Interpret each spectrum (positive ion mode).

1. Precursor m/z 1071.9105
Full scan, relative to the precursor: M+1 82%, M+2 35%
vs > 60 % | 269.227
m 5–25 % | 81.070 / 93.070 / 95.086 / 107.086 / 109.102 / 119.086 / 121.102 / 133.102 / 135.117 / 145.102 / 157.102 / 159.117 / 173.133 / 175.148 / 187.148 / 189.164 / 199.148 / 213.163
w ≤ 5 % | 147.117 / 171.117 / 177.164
Tentative composition C72H120NaO4+. Estimated probability 0.77. Elutes at 12.6 min.
Possible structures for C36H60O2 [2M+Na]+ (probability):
  VAE 16:0, CCCCCCCCCCCCCCCC(=O)OCC=C(C)C=CC=C(C)C=CC1=C(C)CCCC1(C)C: 30%
  none of these: 70%
Peaks:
  m/z 81.070 C6H9+
  m/z 93.070 C7H9+
  m/z 95.086 C7H11+
  m/z 107.086 C8H11+
  m/z 109.102 C8H13+
  m/z 119.086 C9H11+
  m/z 121.102 C9H13+
  m/z 133.102 C10H13+
  m/z 135.117 C10H15+
  m/z 145.102 C11H13+
  m/z 147.117 C11H15+
  m/z 157.102 C12H13+
  m/z 159.117 C12H15+
  m/z 171.117 C13H15+
  m/z 173.133 C13H17+
  m/z 175.148 C13H19+
  m/z 187.148 C14H19+
  m/z 189.164 C14H21+
  m/z 199.148 C15H19+
  m/z 269.227 C20H29+

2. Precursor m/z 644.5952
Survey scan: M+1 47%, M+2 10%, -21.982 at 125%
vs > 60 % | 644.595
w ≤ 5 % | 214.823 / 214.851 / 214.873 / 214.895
Composition C40H79NNaO3+; not identified further. Another ion of the same compound would help confirm this. Elutes at 12.4 min.

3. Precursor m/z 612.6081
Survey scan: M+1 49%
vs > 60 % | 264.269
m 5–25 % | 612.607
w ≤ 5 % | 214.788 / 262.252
A weak lead: Cer 42:2;O2, C42H81NO3, [M+H-2H2O]+. Another ion of the same compound would help confirm this. Estimated probability 0.50. Elutes at 12.3 min.
Peaks:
  m/z 264.269 C18H34N+
  m/z 612.607 C42H78NO+ (precursor)

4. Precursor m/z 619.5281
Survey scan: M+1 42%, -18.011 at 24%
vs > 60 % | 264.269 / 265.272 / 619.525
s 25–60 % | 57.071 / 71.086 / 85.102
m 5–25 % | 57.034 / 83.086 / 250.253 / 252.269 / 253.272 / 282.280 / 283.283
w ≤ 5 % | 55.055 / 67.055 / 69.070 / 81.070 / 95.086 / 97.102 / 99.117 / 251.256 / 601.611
Low-mass fragments fit 85.102 C6H13+, 83.086 C6H11+, 71.086 C5H11+, 57.071 C4H9+, 57.034 C3H5O+. No confident formula. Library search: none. Elutes at 12.2 min.

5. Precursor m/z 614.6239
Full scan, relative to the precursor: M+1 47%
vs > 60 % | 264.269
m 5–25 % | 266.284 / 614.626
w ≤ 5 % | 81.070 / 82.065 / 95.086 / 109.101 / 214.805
Composition C42H80NO+; not identified further. A better scan would help confirm this. Estimated probability 0.92. Elutes at 12.5 min.
Peaks:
  m/z 264.269 C18H34N+
  m/z 266.284 C18H36N+
  m/z 614.626 C42H80NO+ (precursor)

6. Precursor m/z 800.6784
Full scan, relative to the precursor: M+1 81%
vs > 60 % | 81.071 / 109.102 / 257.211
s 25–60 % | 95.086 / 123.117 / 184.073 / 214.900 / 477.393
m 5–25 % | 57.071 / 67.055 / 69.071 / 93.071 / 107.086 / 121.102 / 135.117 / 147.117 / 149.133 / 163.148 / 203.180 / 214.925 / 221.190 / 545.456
Low-mass fragments fit 163.148 C12H19+, 149.133 C11H17+, 147.117 C11H15+, 135.117 C10H15+, 123.117 C9H15+, 121.102 C9H13+, 109.102 C8H13+, 107.086 C8H11+, 95.086 C7H11+, 93.071 C7H9+, 81.071 C6H9+, 69.071 C5H9+, 67.055 C5H7+, 57.071 C4H9+. No confident formula. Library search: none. Elutes at 12.6 min.

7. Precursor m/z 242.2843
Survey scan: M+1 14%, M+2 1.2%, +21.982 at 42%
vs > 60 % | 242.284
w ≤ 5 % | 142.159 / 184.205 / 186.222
[M]+ of C16H36N; probably Tetrabutylammonium, CCCC[N+](CCCC)(CCCC)CCCC or a near isomer. Likely class: Organonitrogen compounds. Estimated probability 0.88. Elutes at 12.6 min.
Possible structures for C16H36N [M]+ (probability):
  Tetrabutylammonium, CCCC[N+](CCCC)(CCCC)CCCC: 48%
  none of these: 52%
Peaks:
  m/z 142.159 C9H20N+
  m/z 186.222 C12H28N+ loss of C4H8
  m/z 242.284 C16H36N+ (precursor)

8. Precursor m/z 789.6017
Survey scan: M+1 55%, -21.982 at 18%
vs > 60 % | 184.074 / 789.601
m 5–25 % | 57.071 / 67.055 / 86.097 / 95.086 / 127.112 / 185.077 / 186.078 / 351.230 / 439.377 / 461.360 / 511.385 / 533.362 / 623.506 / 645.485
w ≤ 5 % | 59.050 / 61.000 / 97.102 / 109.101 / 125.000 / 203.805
Low-mass fragments fit 127.112 C8H15O+, 95.086 C7H11+, 86.097 C5H12N+, 67.055 C5H7+, 57.071 C4H9+. No confident formula. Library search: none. Elutes at 12.5 min.

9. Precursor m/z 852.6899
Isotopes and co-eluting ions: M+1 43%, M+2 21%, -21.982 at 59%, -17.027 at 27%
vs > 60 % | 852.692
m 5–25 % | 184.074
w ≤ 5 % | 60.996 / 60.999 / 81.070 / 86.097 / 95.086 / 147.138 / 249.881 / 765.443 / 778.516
Tentative composition C47H96N3NaO6P+. Another ion of the same compound would help confirm this. Estimated probability 0.56. Elutes at 12.2 min.
Peaks:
  m/z 81.070 C6H9+
  m/z 86.097 C5H12N+
  m/z 95.086 C7H11+
  m/z 147.138 C8H19O2+
  m/z 852.692 C47H96N3NaO6P+ (precursor)

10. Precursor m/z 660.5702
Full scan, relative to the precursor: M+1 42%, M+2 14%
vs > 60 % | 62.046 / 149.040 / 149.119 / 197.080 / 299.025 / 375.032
Composition C40H79KNO3+; not identified further. Another ion of the same compound would help confirm this. Elutes at 12.4 min.

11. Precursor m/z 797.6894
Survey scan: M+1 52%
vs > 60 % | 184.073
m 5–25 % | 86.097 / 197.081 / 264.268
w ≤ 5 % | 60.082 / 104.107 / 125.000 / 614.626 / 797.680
Likely the lipid SM 42:1;O2 (C47H95N2O6P, [M+H-H2O]+). Another ion of the same compound would help confirm this. Estimated probability 0.81. Elutes at 12.4 min.
Peaks:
  m/z 86.097 C5H12N+
  m/z 184.073 C5H15NO4P+
  m/z 264.268 C18H34N+

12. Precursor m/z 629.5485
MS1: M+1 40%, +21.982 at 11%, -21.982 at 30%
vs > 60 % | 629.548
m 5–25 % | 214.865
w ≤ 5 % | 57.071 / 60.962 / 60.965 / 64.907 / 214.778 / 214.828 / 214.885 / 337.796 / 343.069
Likely inorganic or metal-containing ion. Estimated probability 0.65. Elutes at 12.3 min.

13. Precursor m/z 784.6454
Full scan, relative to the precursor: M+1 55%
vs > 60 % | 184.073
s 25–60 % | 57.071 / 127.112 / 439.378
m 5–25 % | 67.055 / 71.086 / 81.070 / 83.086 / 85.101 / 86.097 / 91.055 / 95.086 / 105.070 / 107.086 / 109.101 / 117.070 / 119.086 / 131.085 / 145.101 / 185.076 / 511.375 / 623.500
Low-mass fragments fit 145.101 C11H13+, 119.086 C9H11+, 117.070 C9H9+, 109.101 C8H13+, 107.086 C8H11+, 105.070 C8H9+, 95.086 C7H11+, 91.055 C7H7+, 86.097 C5H12N+, 85.101 C6H13+, 83.086 C6H11+, 81.070 C6H9+, 71.086 C5H11+, 67.055 C5H7+, 57.071 C4H9+. No confident formula. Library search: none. Elutes at 12.5 min.

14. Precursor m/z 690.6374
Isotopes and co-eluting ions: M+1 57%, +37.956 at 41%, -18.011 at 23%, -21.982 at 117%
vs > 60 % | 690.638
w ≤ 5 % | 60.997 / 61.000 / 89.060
Composition C42H85NNaO4+; not identified further. Another ion of the same compound would help confirm this. Elutes at 12.6 min.

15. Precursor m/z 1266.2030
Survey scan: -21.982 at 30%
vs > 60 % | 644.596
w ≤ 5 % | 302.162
Composition C80H158N2NaO6+; not identified further. Another ion of the same compound would help confirm this. Some main peaks are unassigned, so the spectrum may be mixed. Elutes at 12.4 min.

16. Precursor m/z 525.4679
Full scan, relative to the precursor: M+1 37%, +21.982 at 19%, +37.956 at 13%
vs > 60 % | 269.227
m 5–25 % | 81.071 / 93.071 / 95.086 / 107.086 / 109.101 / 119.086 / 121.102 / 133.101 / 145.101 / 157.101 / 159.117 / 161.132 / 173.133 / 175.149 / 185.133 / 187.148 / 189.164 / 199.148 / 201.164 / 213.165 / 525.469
Tentatively VAE 16:0, CCCCCCCCCCCCCCCC(=O)OCC=C(C)C=CC=C(C)C=CC1=C(C)CCCC1(C)C or a related isomer (C36H60O2, [M+H]+). Estimated probability 0.60. Elutes at 12.6 min.
Possible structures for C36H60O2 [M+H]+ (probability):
  VAE 16:0, CCCCCCCCCCCCCCCC(=O)OCC=C(C)C=CC=C(C)C=CC1=C(C)CCCC1(C)C: 60%
  C=CC(C)=CC=CC(C)=CC=C1C(C)CC(OC(=O)CCCCCCCCCCCCCCC)CC1(C)C (in silico): 5%
  CC=C(C)C=CC=C(C)C=CC1=C(C)CCC(OC(=O)CCCCCCCCCCCCCCC)C1(C)C: 3%
  none of these: 32%
Peaks:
  m/z 81.071 C6H9+
  m/z 93.071 C7H9+
  m/z 95.086 C7H11+
  m/z 107.086 C8H11+
  m/z 109.101 C8H13+
  m/z 119.086 C9H11+
  m/z 121.102 C9H13+
  m/z 133.101 C10H13+
  m/z 145.101 C11H13+
  m/z 157.101 C12H13+
  m/z 159.117 C12H15+
  m/z 161.132 C12H17+
  m/z 173.133 C13H17+
  m/z 175.149 C13H19+
  m/z 185.133 C14H17+
  m/z 187.148 C14H19+
  m/z 189.164 C14H21+
  m/z 199.148 C15H19+
  m/z 201.164 C15H21+
  m/z 213.165 C16H21+
  m/z 269.227 C20H29+
  m/z 525.469 C36H61O2+ (precursor)

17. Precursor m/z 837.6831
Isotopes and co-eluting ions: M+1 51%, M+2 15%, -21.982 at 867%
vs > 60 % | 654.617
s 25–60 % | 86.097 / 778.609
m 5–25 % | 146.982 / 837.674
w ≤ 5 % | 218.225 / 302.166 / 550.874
Likely the lipid SM 42:1;O2 (C47H95N2O6P, [M+Na]+). Estimated probability 0.84. Elutes at 12.4 min.
Peaks:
  m/z 86.097 C5H12N+
  m/z 146.982 C2H5NaO4P+
  m/z 654.617 C42H81NNaO2+
  m/z 778.609 C44H86NNaO6P+ loss of C3H9N

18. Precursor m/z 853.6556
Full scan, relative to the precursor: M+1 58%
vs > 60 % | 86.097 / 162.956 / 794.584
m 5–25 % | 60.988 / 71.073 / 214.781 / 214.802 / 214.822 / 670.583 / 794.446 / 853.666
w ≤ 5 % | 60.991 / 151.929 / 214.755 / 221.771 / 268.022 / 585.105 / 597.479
Likely the lipid SM 42:1;O2 (C47H95N2O6P, [M+K]+). Another ion of the same compound would help confirm this. Estimated probability 0.88. Elutes at 12.3 min.
Peaks:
  m/z 86.097 C5H12N+
  m/z 162.956 C2H5KO4P+
  m/z 794.584 C44H86KNO6P+ loss of C3H9N
  m/z 853.666 C47H95KN2O6P+ (precursor)

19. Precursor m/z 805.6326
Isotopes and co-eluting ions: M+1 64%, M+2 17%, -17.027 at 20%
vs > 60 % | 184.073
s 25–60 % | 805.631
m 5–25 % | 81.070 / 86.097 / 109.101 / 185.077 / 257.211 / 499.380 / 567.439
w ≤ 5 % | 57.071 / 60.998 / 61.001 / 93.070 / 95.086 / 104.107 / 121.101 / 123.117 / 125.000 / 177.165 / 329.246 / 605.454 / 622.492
Low-mass fragments fit 109.101 C8H13+, 86.097 C5H12N+, 81.070 C6H9+. No confident formula. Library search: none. Elutes at 12.6 min.

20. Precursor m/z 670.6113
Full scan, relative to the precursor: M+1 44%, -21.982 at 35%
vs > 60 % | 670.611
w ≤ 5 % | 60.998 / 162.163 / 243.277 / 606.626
Composition C42H81NNaO3+; not identified further. Another ion of the same compound would help confirm this. Elutes at 12.5 min.

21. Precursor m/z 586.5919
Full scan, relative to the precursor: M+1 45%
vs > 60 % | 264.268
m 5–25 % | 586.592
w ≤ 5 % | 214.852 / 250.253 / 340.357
Likely formula C40H79NO3 ([M+H-2H2O]+, ion C40H76NO+). Likely class: Sphingolipids. Estimated probability 0.86. Elutes at 12.4 min.
Peaks:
  m/z 264.268 C18H34N+
  m/z 586.592 C40H76NO+ (precursor)

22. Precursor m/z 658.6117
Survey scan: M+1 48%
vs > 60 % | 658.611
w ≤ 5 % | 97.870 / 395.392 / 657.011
Composition C41H81NNaO3+; not identified further. Another ion of the same compound would help confirm this. Elutes at 12.6 min.

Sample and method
Organism or sample type: Mus musculus
Instrument: Thermo Q Exactive HF-X Orbitrap
Study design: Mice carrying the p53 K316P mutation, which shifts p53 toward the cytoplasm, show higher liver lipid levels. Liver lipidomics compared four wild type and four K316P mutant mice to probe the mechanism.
Sample metadata: strain: C57BL/6J; method: reversed phase C18 lipidomics, positive/negative switching; genotype: wild type; material: liver; extract: water/methanol/MTBE liquid-liquid partition
Data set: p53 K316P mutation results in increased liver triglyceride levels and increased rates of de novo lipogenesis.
